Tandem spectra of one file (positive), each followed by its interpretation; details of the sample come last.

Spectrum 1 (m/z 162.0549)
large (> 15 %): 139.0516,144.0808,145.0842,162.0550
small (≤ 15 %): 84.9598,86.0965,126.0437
Tentative composition C9H8NO2+. Much of the strong signal is not assigned to this ion. Retention 65 s.

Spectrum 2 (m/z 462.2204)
large (> 15 %): 70.0654 [C4H8N+],72.0810 [C4H10N+],84.0809 [C5H10N+],86.0965 [C5H12N+],89.0597 [C4H9O2+],116.0707 [C5H10NO2+],120.0809 [C8H10N+],127.0866 [C6H11N2O+],129.1023 [C6H13N2O+],133.0859,183.1128 [C9H15N2O2+],283.1748 [C12H27O7+],462.2198 [precursor]
small (≤ 15 %): 110.0713 [C5H8N3+],187.1078 [C8H15N2O3+],215.0854,243.1339 [C11H19N2O4+],320.1728
Tentative composition C18H32N5O9+. A better scan would help confirm this. (p = 0.64). Retention 66 s.

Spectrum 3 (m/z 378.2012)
large (> 15 %): 70.0654 [C4H8N+],72.0810 [C4H10N+],84.0809 [C5H10N+],86.0965 [C5H12N+],116.0706 [C5H10NO2+],136.0757 [C8H10NO+],235.1441 [C13H19N2O2+]
small (≤ 15 %): 104.0528,110.0962 [C7H12N+],120.0808 [C8H10N+],129.1022 [C6H13N2O+],218.1385 [C10H20NO4+],232.1401,236.1471,263.1386 [C14H19N2O3+],279.1329 [C14H19N2O4+ (loss of C5H9NO)]
Tentatively Tyr-Val-Pro, CC(C)C(NC(=O)C(N)Cc1ccc(O)cc1)C(=O)N1CCCC1C(=O)O or a related isomer (C19H27N3O5, [M+H]+). (p = 0.52). Retention 68 s.
Ranked candidates for C19H27N3O5 [M+H]+: Val-Tyr-Pro, CC(C)C(N)C(=O)NC(Cc1ccc(O)cc1)C(=O)N1CCCC1C(=O)O, p=0.27 | Tyr-Val-Pro, CC(C)C(NC(=O)C(N)Cc1ccc(O)cc1)C(=O)N1CCCC1C(=O)O, p=0.20 | other, p=0.53

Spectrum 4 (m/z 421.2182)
large (> 15 %): 84.0809 [C5H10N+],86.0965 [C5H12N+],212.1279 [C11H18NO3+],230.1388 [C11H20NO4+],248.1492 [C11H22NO5+],337.1754 [C17H25N2O5+ (loss of CH8O4)]
small (≤ 15 %): 70.0654 [C4H8N+],72.0810 [C4H10N+],98.0965 [C6H12N+],120.0809 [C8H10N+],129.1023 [C6H13N2O+],164.1069 [C10H14NO+],194.1176 [C11H16NO2+],231.1415,241.1543 [C12H21N2O3+],367.1863 [C18H27N2O6+ (loss of 3 H2O)],385.1973 [C18H29N2O7+ (loss of 2 H2O)],403.2057 [C18H31N2O8+ (loss of H2O)]
Tentative composition C18H33N2O9+. Another ion of the same compound would help confirm this. (p = 0.67). Retention 68 s.

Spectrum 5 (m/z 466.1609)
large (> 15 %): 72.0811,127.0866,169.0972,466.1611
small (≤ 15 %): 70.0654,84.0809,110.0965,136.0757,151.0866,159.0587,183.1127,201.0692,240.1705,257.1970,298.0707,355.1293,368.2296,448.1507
Formula candidates: C24H24N3O7+ 0.57; C25H28N3O2S2+ 0.13; C19H29N3NaO7S+ 0.10. Top candidate: [M+H]+ of C24H23N3O7. Assuming C24H24N3O7+: fragment formulas: 448.1507 C24H22N3O6+, 355.1293 C19H19N2O5+, 298.0707 C16H12NO5+, 201.0692 C16H9+, 183.1127 C9H15N2O2+, 169.0972 C8H13N2O2+, 151.0866 C8H11N2O+, 136.0757 C8H10NO+, 127.0866 C6H11N2O+, 110.0965 C7H12N+, 84.0809 C5H10N+, 72.0811 C4H10N+, 70.0654 C4H8N+. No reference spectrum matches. Retention 68 s.

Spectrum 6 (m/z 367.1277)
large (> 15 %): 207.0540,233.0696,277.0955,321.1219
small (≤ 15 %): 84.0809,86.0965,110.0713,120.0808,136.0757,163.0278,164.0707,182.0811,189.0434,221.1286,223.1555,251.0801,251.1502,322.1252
Losses from the precursor: CH2O2 to 321.1219. Fragments with one fitting formula: 136.0757 C8H10NO+, 120.0808 C8H10N+, 110.0713 C5H8N3+, 86.0965 C5H12N+, 84.0809 C5H10N+. Formula candidates: C12H23N4O7S+ 0.29. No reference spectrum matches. Retention 69 s.

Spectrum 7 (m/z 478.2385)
large (> 15 %): 70.0654 [C4H8N+],84.0809 [C5H10N+],86.0965 [C5H12N+],116.0706 [C5H10NO2+],164.1070 [C10H14NO+],173.1285 [C8H17N2O2+],204.0868 [C8H14NO5+],212.1281 [C11H18NO3+],230.1382 [C11H20NO4+],251.1389 [C13H19N2O3+],277.1910 [C16H25N2O2+],279.1335,281.1489 [C14H21N2O4+],299.1595 [C14H23N2O5+],309.1437,317.1700 [C14H25N2O6+],345.1658 [C15H25N2O7+],394.1940
Ion C20H36N3O10+, likely [M+H]+ of C20H35N3O10; structure open. (p = 0.81). Retention 69 s.
Ranked candidates for C20H35N3O10 [M+H]+: CC(C)CC(NC(=O)C(CO)NCC(=O)C(O)C(O)C(O)CO)C(=O)N1CCCC1C(=O)O (in silico), p=0.07 | CCC(C)C(NC(=O)C(CO)NCC(=O)C(O)C(O)C(O)CO)C(=O)N1CCCC1C(=O)O (in silico), p=0.03 | other, p=0.90

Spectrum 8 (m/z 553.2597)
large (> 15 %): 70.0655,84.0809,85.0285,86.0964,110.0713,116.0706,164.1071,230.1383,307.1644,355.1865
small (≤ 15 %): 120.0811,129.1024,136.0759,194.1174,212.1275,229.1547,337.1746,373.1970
Losses from the precursor: C6H12O6 to 373.1970, C12H20O10 to 229.1547. Fragments with one fitting formula: 164.1071 C10H14NO+, 136.0759 C8H10NO+, 129.1024 C6H13N2O+, 120.0811 C8H10N+, 116.0706 C5H10NO2+, 110.0713 C5H8N3+, 86.0964 C5H12N+, 85.0285 C4H5O2+, 84.0809 C5H10N+, 70.0655 C4H8N+. Possible markers: 110.0713 (histidine immonium), 86.0964 (leucine or isoleucine immonium), 84.0809 (lysine or pipecolate immonium). Formula: undetermined. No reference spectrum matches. Retention 70 s.

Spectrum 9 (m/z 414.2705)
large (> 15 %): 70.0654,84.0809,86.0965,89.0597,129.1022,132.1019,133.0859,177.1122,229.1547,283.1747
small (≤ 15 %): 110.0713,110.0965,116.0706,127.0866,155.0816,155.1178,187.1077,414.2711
Fragments with one fitting formula: 155.1178 C8H15N2O+, 155.0816 C7H11N2O2+, 132.1019 C6H14NO2+, 129.1022 C6H13N2O+, 127.0866 C6H11N2O+, 116.0706 C5H10NO2+, 110.0965 C7H12N+, 110.0713 C5H8N3+, 89.0597 C4H9O2+, 86.0965 C5H12N+, 84.0809 C5H10N+, 70.0654 C4H8N+. Possible markers: 89.0597 (polyethylene glycol unit), 86.0965 (leucine or isoleucine immonium), 84.0809 (lysine or pipecolate immonium). Formula candidates: C19H36N5O5+ 0.26. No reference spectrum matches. Retention 70 s.

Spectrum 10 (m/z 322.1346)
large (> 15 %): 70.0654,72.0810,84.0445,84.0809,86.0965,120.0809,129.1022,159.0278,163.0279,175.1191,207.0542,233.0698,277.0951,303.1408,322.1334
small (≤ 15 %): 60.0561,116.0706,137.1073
Fragments with one fitting formula: 137.1073 C8H13N2+, 129.1022 C6H13N2O+, 120.0809 C8H10N+, 116.0706 C5H10NO2+, 86.0965 C5H12N+, 84.0809 C5H10N+, 84.0445 C4H6NO+, 72.0810 C4H10N+, 70.0654 C4H8N+. Possible markers: 120.0809 (phenylalanine immonium), 86.0965 (leucine or isoleucine immonium), 84.0809 (lysine or pipecolate immonium). Formula: undetermined. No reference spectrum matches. Retention 70 s.

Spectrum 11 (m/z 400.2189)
large (> 15 %): 70.0654 [C4H8N+],72.0810 [C4H10N+],84.0809 [C5H10N+],86.0965 [C5H12N+],89.0597 [C4H9O2+],110.0714 [C5H8N3+],116.0706 [C5H10NO2+],118.0863 [C5H12NO2+],133.0859,187.1077 [C8H15N2O3+],223.1077 [C11H15N2O3+],229.1547 [C11H21N2O3+],283.1746
small (≤ 15 %): 129.1021 [C6H13N2O+],136.0758 [C8H10NO+],143.0814 [C6H11N2O2+],173.0923 [C7H13N2O3+],217.1185 [C9H17N2O4+]
Tentative composition C17H30N5O6+. (p = 0.63). Retention 70 s.

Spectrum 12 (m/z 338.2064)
large (> 15 %): 70.0654 [C4H8N+],72.0810 [C4H10N+],74.0603 [C3H8NO+],84.0809 [C5H10N+],86.0965 [C5H12N+],100.0756 [C5H10NO+],120.0808 [C8H10N+],129.1022 [C6H13N2O+],130.0863 [C6H12NO2+],136.0757 [C8H10NO+],145.0971 [C6H13N2O2+],166.0863 [C9H12NO2+],173.0921 [C7H13N2O3+],180.1014 [C10H14NO2+],194.1172 [C11H16NO2+],209.1283 [C11H17N2O2+],225.0988,338.2070 [precursor]
Tentative composition C15H29N3NaO4+. (p = 0.50). Retention 72 s.

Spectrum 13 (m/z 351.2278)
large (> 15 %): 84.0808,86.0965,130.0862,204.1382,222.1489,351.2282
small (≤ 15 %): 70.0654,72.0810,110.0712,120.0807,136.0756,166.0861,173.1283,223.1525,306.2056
Formula candidates: C19H31N2O4+ 0.76. Top candidate: [M+H]+ of C19H30N2O4. Assuming C19H31N2O4+: assigned ions: 306.2056 C18H28NO3+, 222.1489 C13H20NO2+, 204.1382 C13H18NO+, 173.1283 C8H17N2O2+, 166.0861 C9H12NO2+, 136.0756 C8H10NO+, 130.0862 C6H12NO2+, 120.0807 C8H10N+, 86.0965 C5H12N+, 84.0808 C5H10N+, 72.0810 C4H10N+, 70.0654 C4H8N+. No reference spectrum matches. Retention 72 s.

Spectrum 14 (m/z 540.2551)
large (> 15 %): 86.0965 [C5H12N+],116.0705 [C5H10NO2+],136.0756 [C8H10NO+],198.1122 [C10H16NO3+],216.1231 [C10H18NO4+],245.1858 [C12H25N2O3+],258.2168 [C13H28N3O2+],280.1175 [C14H18NO5+],313.1539 [C18H21N2O3+],341.1496,361.1760 [C19H25N2O5+],456.2130 [C24H30N3O6+ (loss of CH8O4)]
small (≤ 15 %): 70.0654 [C4H8N+],103.1229 [C5H15N2+],150.0914 [C9H12NO+],214.0862 [C13H12NO2+],257.1856 [C13H25N2O3+],343.1648 [C19H23N2O4+]
Ion C25H38N3O10+, likely [M+H]+ of C25H37N3O10; structure open. (p = 0.85). Retention 72 s.
Ranked candidates for C25H37N3O10 [M+H]+: CC(C)C(NCC(=O)C(O)C(O)C(O)CO)C(=O)NC(Cc1ccc(O)cc1)C(=O)N1CCCC1C(=O)O (in silico), p=0.11 | CC(C)C(NC(=O)C(Cc1ccc(O)cc1)NCC(=O)C(O)C(O)C(O)CO)C(=O)N1CCCC1C(=O)O (in silico), p=0.06 | other, p=0.83

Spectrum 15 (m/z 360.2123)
large (> 15 %): 72.0810 [C4H10N+],84.0809 [C5H10N+],86.0965 [C5H12N+],118.0862 [C5H12NO2+],129.1022 [C6H13N2O+],132.1019 [C6H14NO2+],183.1129 [C9H15N2O2+],197.1284 [C10H17N2O2+],201.1234 [C9H17N2O3+],215.1392 [C10H19N2O3+]
small (≤ 15 %): 70.0654 [C4H8N+],84.0445 [C4H6NO+],102.0549 [C4H8NO2+],129.0658 [C5H9N2O2+],182.1289 [C9H16N3O+],196.1443 [C10H18N3O+],199.1804 [C11H23N2O+],211.1079 [C10H15N2O3+]
Tentatively Glu-Val-Ile, CCC(C)C(NC(=O)C(NC(=O)C(N)CCC(=O)O)C(C)C)C(=O)O or a related isomer (C16H29N3O6, [M+H]+). (p = 0.52). Retention 73 s.
Ranked candidates for C16H29N3O6 [M+H]+: Glu-Val-Ile, CCC(C)C(NC(=O)C(NC(=O)C(N)CCC(=O)O)C(C)C)C(=O)O, p=0.25 | Glu-Val-Leu, CC(C)CC(NC(=O)C(NC(=O)C(N)CCC(=O)O)C(C)C)C(=O)O, p=0.13 | other, p=0.62

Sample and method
Sample origin: Homo sapiens
Instrument: Q Exactive
Study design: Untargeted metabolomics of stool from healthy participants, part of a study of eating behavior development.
Sample: material: stool; method: C18 RP-UHPLC, Q Exactive, positive mode; extract: ethanol-water (9:1); clinical group: healthy
Dataset: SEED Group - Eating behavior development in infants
Tags: Metabolomics
Repository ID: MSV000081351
